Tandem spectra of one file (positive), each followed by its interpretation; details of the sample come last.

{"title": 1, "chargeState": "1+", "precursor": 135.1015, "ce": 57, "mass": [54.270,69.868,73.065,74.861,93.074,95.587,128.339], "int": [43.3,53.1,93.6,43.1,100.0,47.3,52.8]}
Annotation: Composition C6H15O3+; not identified further. This scan alone may not settle the call. Much of the strong signal is not assigned to this ion. Elutes at 8.1 min.

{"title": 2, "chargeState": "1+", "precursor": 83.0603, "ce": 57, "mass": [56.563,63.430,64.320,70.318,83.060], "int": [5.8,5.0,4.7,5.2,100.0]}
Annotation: Composition C4H7N2+; not identified further. This scan alone may not settle the call. Elutes at 8.2 min.

{"title": 3, "chargeState": "1+", "precursor": 171.1490, "ce": 57, "mass": [53.912,55.055,72.044,83.085,89.071,171.149], "int": [5.7,22.5,89.2,22.3,61.3,100.0], "annotation": ["","C4H7+ loss of C5H12N2O","C3H6NO+ loss of C6H13N","C6H11+ loss of C3H8N2O","C3H9N2O+ loss of C6H10","C9H19N2O+ (precursor)"]}
Annotation: C9H19N2O+; most likely C9H18N2O as [M+H]+. No structure assigned. Estimated probability 0.90. Elutes at 8.2 min.
Candidates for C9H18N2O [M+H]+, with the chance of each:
- 28% 3-Cyclohexyl-1,1-dimethylurea, CN(C)C(=O)NC1CCCCC1
- 72% something else

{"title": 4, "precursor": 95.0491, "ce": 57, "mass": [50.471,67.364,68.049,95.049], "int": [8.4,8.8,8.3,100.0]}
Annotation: Composition C6H7O+; not identified further. This scan alone may not settle the call. Elutes at 8.2 min.

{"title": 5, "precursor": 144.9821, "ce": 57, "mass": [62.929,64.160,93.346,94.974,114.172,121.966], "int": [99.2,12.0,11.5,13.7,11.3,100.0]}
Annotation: Reads as inorganic or metal-containing ion. This scan alone may not settle the call. Estimated probability 0.78. Elutes at 8.2 min.

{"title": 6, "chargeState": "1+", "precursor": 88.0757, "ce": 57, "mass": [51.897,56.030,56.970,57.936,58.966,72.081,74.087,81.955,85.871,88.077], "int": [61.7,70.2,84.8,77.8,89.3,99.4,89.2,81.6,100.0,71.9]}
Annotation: Tentative composition C4H10NO+. Much of the strong signal is not assigned to this ion. Elutes at 8.2 min.

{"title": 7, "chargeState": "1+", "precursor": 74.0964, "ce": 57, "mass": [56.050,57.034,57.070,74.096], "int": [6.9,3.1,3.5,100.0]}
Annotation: Tentative composition C4H12N+. Elutes at 8.2 min.

{"title": 8, "precursor": 106.0862, "ce": 57, "mass": [68.050,70.065,82.960,88.076,106.086], "int": [3.7,85.2,3.0,100.0,78.9], "annotation": ["","C4H8N+ loss of 2 H2O","","C4H10NO+ loss of H2O","C4H12NO2+ (precursor)"]}
Annotation: Likely Diethanolamine, OCCNCCO or a close isomer (C4H11NO2, [M+H]+). Estimated probability 0.82. Elutes at 8.2 min.
Candidates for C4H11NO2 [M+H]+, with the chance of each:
- 43% Diethanolamine, OCCNCCO
- 57% something else

{"title": 9, "precursor": 72.0808, "ce": 57, "mass": [54.430,55.054,56.050,57.057,72.081], "int": [9.2,48.6,8.2,16.1,100.0], "annotation": ["","C4H7+ loss of NH3","C3H6N+ loss of CH4","","C4H10N+ (precursor)"]}
Annotation: C4H10N+; most likely C4H9N as [M+H]+. No structure assigned. Estimated probability 0.86. Elutes at 8.2 min.

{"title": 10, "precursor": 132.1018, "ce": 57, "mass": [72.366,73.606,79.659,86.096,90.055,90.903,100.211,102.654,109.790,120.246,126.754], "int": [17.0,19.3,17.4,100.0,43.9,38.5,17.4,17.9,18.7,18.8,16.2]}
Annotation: C6H14NO2+; most likely C6H13NO2 as [M+H]+. No structure assigned. Much of the strong signal is not assigned to this ion. Elutes at 8.2 min.

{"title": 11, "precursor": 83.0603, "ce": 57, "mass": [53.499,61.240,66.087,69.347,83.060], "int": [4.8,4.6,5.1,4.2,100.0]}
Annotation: Composition C4H7N2+; not identified further. This scan alone may not settle the call. Elutes at 8.2 min.

{"title": 12, "precursor": 212.0740, "ce": 57, "mass": [51.023,53.039,70.065,70.081,95.049,105.045,141.000,170.028,212.074], "int": [19.3,50.9,52.3,13.0,97.7,40.9,100.0,17.3,64.7], "annotation": ["C4H3+ loss of C6H11NO2S","C4H5+ loss of C6H9NO2S","C4H8N+ pyrrolinium (proline/pyrrolidine immonium)","","C6H7O+ loss of C4H7NOS","","C6H5O2S+ (*S(=O)(=O)c1ccccc1)","C7H8NO2S+ loss of C3H6","C10H14NO2S+ (precursor)"]}
Annotation: Likely 1-(benzenesulfonyl)pyrrolidine, O=S(=O)(c1ccccc1)N1CCCC1 (C10H13NO2S, [M+H]+). Likely class: Benzene and substituted derivatives. Estimated probability 0.77. Elutes at 8.2 min.
Candidates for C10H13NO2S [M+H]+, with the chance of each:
- 77% 1-(benzenesulfonyl)pyrrolidine, O=S(=O)(c1ccccc1)N1CCCC1
- 23% something else

{"title": 13, "precursor": 195.0797, "ce": 57, "mass": [56.050,70.065,75.918,84.068,85.076,87.092,89.060,99.092,133.087,152.038,195.080], "int": [3.6,9.7,1.6,2.2,3.8,9.4,5.9,8.3,1.7,9.6,100.0], "annotation": ["C3H6N+ loss of C3H9NO3S","C4H8N+ loss of C2H7NO3S","","","C4H9N2+ (*N1CCNCC1)","C4H11N2+ (*N1CCNCC1)","C4H9O2+ loss of C2H6N2OS","C5H11N2+ (*CN1CCNCC1)","C6H13O3+ loss of H2N2S","C4H10NO3S+ loss of C2H5N","C6H15N2O3S+ (precursor)"]}
Annotation: Likely 2-piperazin-1-ylethanesulfonic acid, O=S(=O)(O)CCN1CCNCC1 (C6H14N2O3S, [M+H]+). Estimated probability 0.74. Elutes at 8.3 min.
Candidates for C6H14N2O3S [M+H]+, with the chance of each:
- 74% 2-piperazin-1-ylethanesulfonic acid, O=S(=O)(O)CCN1CCNCC1
- 26% something else

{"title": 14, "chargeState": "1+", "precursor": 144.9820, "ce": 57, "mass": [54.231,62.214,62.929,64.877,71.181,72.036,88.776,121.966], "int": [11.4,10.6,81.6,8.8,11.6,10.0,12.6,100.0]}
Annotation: Reads as inorganic or metal-containing ion. This scan alone may not settle the call. Estimated probability 0.78. Elutes at 8.3 min.

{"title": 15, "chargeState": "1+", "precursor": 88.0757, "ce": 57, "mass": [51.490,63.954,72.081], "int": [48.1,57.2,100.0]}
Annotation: Composition C4H10NO+; not identified further. Much of the strong signal is not assigned to this ion. Elutes at 8.3 min.

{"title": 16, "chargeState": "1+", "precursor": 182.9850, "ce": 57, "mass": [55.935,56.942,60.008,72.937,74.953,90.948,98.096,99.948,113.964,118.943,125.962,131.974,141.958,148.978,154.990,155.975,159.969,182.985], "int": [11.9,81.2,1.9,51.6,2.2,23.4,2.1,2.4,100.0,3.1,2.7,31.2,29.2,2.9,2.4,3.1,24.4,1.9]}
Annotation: Reads as inorganic or metal-containing ion. Estimated probability 0.80. Elutes at 8.3 min.

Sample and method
Mass spectrometer: Thermo Q Exactive HF hybrid Orbitrap
Sample: run type: blank
Dataset: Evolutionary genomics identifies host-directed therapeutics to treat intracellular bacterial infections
